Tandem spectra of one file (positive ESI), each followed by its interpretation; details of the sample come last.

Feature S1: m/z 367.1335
113.9931 (3)
160.0267 (100)
208.0758 (20) (C14H10NO+)
232.0446 (6) (C12H10NO2S+)
335.1097 (19)
349.2953 (7)
Which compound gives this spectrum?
[M+H]+ of C17H22N2O5S; best candidate, uncertain: COC(=O)C(NC(=O)Cc1ccccc1)C1NC(C(=O)O)C(C)(C)S1. This scan alone may not settle the call. RT = 3.8 min.
Chance of each structure for C17H22N2O5S [M+H]+: COC(=O)C(NC(=O)Cc1ccccc1)C1NC(C(=O)O)C(C)(C)S1 (0.67) | none of these (0.33)

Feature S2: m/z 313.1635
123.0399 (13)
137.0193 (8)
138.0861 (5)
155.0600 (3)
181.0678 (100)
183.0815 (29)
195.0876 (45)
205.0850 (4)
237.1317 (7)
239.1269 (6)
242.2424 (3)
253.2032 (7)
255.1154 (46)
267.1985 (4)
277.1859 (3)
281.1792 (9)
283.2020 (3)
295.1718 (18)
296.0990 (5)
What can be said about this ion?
Ion formula probably C14H26NaO6+. This scan alone may not settle the call. RT = 4.1 min

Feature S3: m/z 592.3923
95.0855 (4) (C7H11+)
99.0805 (20) (C6H11O+)
103.0392 (26) (C4H7O3+)
117.0543 (10) (C5H9O3+)
117.0914 (8) (C6H13O2+)
131.0701 (8) (C6H11O3+)
133.0859 (100) (C6H13O3+)
143.1070 (20) (C8H15O2+)
143.8563 (4)
159.1377 (5) (C9H19O2+)
177.1117 (20) (C8H17O4+)
187.1328 (12) (C10H19O3+)
195.1016 (5) (C11H15O3+)
249.1077 (7)
274.8797 (6)
281.1337 (5)
293.1313 (9)
299.8387 (5)
415.2883 (5)
442.2957 (5)
448.7788 (4)
507.2467 (10)
555.4260 (5)
Best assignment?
Ion formula probably C26H58NO13+. RT = 4.1 min.
Chance of each structure for C26H54O13 [M+NH4]+: OCCOCCOCCOCCOCCOCCCCOCCOCCOCCOCCOCCOCCO (0.15) | none of these (0.85)

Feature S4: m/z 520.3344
131.0704 (5) (C6H11O3+)
133.0861 (100) (C6H13O3+)
175.0970 (2)
177.1122 (23) (C8H17O4+)
221.1380 (3)
503.3069 (3)
What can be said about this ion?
Likely undecaethylene glycol, OCCOCCOCCOCCOCCOCCOCCOCCOCCOCCOCCO (C22H46O12, [M+NH4]+). Class: Organooxygen compounds. RT = 3.8 min.
Chance of each structure for C22H46O12 [M+NH4]+: undecaethylene glycol, OCCOCCOCCOCCOCCOCCOCCOCCOCCOCCOCCO (0.87) | none of these (0.13)

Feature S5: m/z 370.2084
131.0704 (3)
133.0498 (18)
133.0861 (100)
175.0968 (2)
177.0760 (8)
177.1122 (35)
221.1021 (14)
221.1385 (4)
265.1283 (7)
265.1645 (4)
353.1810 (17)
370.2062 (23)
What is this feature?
Mass differences fit NH3 to 353.1810. Formula candidates: C15H32NO9+ (score 0.67, explains 88%). The first would be C15H28O9 as [M+NH4]+. Under C15H32NO9+: main product ions: 353.1810 C15H29O9+, 265.1645 C12H25O6+, 265.1283 C11H21O7+, 221.1021 C9H17O6+, 177.1122 C8H17O4+, 177.0760 C7H13O5+, 133.0861 C6H13O3+, 133.0498 C5H9O4+. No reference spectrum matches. RT = 4.1 min

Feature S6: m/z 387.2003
95.0469 (1)
123.0418 (10) (C5H8NaO2+)
125.0209 (1)
137.0574 (7) (C6H10NaO2+)
138.0654 (4)
139.0732 (2) (C6H12NaO2+)
152.0811 (1)
165.0523 (2)
171.1494 (2)
179.1041 (2)
181.0837 (23) (C8H14NaO3+)
183.0629 (29) (C7H12NaO4+)
195.0992 (32) (C9H16NaO3+)
197.0785 (5) (C8H14NaO4+)
237.1096 (1)
239.1255 (5) (C11H20NaO4+)
253.1412 (6) (C12H22NaO4+)
255.1205 (43) (C11H20NaO5+)
295.1524 (1)
297.1313 (1)
313.1625 (22)
357.1515 (1)
387.1996 (100) (C17H32NaO8+ precursor)
What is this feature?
Likely formula C17H32O8 ([M+Na]+, ion C17H32NaO8+). RT = 4.0 min

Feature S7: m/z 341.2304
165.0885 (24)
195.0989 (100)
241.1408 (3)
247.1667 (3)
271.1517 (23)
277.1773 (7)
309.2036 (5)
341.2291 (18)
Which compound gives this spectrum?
No formula scored well. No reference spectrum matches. RT = 4.2 min

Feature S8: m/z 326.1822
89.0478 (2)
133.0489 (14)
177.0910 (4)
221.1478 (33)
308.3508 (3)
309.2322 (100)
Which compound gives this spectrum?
Composition C13H28NO8+; not identified further. This scan alone may not settle the call. Some main peaks are unassigned, so the spectrum may be mixed. RT = 4.0 min

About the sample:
Organism or sample type: Homo sapiens
MS platform: LTQ Orbitrap Velos
Treatment: mock infection (control)
Method: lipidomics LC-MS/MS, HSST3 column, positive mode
Material: primary lung fibroblasts
Time: 0 h
Project: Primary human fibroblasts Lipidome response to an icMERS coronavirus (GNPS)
